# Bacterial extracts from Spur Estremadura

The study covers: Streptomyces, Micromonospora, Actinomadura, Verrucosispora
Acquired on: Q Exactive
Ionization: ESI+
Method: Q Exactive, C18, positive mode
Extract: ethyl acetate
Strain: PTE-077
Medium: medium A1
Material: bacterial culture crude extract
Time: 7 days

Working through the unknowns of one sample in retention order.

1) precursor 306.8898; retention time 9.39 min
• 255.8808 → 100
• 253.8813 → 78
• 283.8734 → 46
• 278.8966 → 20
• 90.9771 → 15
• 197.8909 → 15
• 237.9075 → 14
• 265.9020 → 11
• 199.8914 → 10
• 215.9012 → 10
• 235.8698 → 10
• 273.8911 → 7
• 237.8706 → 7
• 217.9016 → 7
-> Likely inorganic or metal-containing ion. (p = 0.80)

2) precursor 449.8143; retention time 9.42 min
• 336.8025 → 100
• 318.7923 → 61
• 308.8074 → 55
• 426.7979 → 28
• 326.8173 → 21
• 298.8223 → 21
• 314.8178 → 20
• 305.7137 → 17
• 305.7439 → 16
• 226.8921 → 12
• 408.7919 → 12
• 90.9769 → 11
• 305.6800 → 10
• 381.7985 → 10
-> Likely inorganic or metal-containing ion. (p = 0.80)

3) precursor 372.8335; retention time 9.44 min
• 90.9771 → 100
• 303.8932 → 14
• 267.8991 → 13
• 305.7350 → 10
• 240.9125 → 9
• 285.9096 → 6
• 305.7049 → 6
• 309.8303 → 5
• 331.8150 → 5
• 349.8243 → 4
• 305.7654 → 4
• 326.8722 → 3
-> Likely inorganic or metal-containing ion. (p = 0.80)

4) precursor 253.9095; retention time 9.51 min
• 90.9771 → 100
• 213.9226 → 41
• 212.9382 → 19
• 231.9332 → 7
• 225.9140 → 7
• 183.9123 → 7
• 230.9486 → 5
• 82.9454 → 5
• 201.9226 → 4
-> Likely inorganic or metal-containing ion. (p = 0.80)

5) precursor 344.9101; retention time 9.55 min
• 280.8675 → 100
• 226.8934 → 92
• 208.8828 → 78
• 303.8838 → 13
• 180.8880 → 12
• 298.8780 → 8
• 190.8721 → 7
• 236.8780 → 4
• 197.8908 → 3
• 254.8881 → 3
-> Likely inorganic or metal-containing ion. (p = 0.80)

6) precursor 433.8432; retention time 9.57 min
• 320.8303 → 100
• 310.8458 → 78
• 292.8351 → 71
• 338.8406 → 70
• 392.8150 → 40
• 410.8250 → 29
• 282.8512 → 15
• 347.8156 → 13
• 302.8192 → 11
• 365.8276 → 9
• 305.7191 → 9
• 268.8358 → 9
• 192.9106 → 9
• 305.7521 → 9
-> Likely inorganic or metal-containing ion. (p = 0.80)

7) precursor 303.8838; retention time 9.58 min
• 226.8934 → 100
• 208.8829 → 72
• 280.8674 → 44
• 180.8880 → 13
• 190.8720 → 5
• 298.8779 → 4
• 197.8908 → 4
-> Likely inorganic or metal-containing ion. (p = 0.80)

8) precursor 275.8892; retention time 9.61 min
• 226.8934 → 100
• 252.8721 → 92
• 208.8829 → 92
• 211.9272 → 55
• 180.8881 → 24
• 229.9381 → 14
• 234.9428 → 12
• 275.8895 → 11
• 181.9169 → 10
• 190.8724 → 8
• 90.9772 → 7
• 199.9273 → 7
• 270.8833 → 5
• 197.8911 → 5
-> Likely inorganic or metal-containing ion. (p = 0.80)

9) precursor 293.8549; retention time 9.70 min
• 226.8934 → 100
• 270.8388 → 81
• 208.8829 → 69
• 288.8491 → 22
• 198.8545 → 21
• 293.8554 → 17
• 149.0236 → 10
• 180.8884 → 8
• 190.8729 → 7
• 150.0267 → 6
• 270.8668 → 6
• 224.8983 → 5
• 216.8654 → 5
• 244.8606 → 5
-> Likely inorganic or metal-containing ion. (p = 0.80)

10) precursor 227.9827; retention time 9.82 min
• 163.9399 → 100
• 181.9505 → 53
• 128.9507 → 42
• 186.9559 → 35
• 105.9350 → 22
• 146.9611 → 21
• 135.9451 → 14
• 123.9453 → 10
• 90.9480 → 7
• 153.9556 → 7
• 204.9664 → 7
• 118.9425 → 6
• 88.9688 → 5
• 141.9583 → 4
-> Likely inorganic or metal-containing ion. (p = 0.80)

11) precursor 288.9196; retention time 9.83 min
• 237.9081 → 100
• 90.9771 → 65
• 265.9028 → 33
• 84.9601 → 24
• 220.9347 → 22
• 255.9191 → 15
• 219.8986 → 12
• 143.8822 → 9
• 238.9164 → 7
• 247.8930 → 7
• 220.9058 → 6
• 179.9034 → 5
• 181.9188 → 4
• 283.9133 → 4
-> Likely inorganic or metal-containing ion. (p = 0.80)

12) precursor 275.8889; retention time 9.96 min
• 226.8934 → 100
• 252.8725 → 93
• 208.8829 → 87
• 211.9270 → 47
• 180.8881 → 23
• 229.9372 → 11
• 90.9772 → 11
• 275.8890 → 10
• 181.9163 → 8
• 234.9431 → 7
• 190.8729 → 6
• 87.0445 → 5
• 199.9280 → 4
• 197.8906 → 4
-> Likely inorganic or metal-containing ion. (p = 0.80)

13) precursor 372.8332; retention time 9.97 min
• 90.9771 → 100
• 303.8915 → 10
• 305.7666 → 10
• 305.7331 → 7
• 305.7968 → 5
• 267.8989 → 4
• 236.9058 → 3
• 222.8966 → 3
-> Likely inorganic or metal-containing ion. (p = 0.80)

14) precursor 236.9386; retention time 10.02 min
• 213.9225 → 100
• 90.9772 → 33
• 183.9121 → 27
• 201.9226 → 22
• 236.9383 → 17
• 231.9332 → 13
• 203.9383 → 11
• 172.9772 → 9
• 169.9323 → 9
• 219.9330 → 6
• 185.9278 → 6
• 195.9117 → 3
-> Likely inorganic or metal-containing ion. (p = 0.80)

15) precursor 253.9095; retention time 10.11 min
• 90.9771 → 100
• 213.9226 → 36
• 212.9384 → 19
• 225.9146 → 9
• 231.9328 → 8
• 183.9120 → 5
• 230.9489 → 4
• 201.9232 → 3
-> Likely inorganic or metal-containing ion. (p = 0.80)

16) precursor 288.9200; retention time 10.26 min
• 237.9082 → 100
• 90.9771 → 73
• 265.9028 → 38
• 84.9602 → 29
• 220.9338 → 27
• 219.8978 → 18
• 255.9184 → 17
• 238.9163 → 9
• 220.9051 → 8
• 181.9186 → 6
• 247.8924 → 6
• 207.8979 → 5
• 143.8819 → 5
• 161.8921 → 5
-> Likely inorganic or metal-containing ion. (p = 0.80)

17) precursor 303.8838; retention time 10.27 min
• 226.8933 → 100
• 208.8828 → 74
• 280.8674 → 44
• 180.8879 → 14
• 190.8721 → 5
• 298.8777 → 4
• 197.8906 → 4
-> Likely inorganic or metal-containing ion. (p = 0.80)

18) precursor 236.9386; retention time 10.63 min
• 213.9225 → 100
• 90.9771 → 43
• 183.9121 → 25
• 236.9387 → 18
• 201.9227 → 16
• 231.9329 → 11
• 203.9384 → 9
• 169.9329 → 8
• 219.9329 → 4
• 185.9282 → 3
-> Likely inorganic or metal-containing ion. (p = 0.80)

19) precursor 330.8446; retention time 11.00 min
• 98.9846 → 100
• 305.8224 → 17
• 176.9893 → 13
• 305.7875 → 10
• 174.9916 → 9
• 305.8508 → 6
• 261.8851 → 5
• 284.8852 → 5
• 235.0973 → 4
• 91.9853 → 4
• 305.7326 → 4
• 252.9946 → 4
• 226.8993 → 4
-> Likely inorganic or metal-containing ion. (p = 0.80)

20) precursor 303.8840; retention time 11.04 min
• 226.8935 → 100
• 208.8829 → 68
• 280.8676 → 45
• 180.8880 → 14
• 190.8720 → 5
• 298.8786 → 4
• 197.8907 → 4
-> Likely inorganic or metal-containing ion. (p = 0.80)

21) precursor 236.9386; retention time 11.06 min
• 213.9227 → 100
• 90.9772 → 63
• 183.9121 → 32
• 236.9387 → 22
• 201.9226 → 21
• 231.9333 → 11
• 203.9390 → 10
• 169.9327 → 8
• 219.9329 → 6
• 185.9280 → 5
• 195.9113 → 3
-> Likely inorganic or metal-containing ion. (p = 0.80)

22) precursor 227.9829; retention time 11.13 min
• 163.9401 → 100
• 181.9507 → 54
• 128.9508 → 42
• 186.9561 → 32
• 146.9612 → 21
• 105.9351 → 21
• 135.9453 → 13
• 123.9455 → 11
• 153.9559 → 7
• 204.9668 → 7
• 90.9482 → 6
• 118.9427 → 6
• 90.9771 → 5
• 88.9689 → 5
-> Likely inorganic or metal-containing ion. (p = 0.80)

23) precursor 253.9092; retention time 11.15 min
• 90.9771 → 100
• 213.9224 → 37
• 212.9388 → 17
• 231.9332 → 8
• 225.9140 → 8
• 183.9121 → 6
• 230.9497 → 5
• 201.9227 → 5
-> Likely inorganic or metal-containing ion. (p = 0.80)

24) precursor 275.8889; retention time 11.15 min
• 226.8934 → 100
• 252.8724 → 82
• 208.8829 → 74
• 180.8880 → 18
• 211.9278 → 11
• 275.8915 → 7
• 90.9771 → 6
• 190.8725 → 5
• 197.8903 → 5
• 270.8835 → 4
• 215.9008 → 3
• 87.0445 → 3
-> Likely inorganic or metal-containing ion. (p = 0.80)

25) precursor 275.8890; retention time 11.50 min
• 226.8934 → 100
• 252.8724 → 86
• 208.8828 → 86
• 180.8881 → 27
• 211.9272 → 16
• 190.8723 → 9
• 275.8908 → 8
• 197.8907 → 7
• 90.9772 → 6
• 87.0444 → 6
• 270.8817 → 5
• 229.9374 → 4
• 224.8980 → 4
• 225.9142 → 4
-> Likely inorganic or metal-containing ion. (p = 0.80)

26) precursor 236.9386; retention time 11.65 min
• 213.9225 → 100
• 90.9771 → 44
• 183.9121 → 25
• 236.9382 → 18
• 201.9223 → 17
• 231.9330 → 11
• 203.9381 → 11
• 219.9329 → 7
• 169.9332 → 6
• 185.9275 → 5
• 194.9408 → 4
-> Likely inorganic or metal-containing ion. (p = 0.80)

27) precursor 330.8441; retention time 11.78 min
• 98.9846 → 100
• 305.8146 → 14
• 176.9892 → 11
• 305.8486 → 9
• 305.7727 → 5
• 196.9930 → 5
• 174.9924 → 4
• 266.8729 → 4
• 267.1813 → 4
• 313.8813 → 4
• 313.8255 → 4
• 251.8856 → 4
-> Likely inorganic or metal-containing ion. (p = 0.80)

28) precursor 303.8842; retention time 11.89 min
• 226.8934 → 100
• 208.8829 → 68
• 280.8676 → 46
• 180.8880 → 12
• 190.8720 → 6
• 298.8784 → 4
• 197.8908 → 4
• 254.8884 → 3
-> Likely inorganic or metal-containing ion. (p = 0.80)

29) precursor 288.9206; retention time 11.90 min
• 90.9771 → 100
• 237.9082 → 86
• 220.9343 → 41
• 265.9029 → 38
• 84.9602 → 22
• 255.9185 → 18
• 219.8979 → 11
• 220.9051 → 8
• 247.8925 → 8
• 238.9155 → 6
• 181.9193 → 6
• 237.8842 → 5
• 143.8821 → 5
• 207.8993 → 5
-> Likely inorganic or metal-containing ion. (p = 0.80)

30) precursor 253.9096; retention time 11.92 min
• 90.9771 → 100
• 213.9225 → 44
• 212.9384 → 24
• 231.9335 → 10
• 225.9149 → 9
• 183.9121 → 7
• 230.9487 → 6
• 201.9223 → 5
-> Likely inorganic or metal-containing ion. (p = 0.80)

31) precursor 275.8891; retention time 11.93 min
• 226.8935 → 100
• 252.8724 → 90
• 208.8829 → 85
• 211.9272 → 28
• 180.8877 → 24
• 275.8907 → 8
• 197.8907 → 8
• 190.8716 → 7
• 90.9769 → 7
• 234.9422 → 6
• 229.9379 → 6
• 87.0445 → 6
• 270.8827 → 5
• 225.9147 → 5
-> Likely inorganic or metal-containing ion. (p = 0.80)
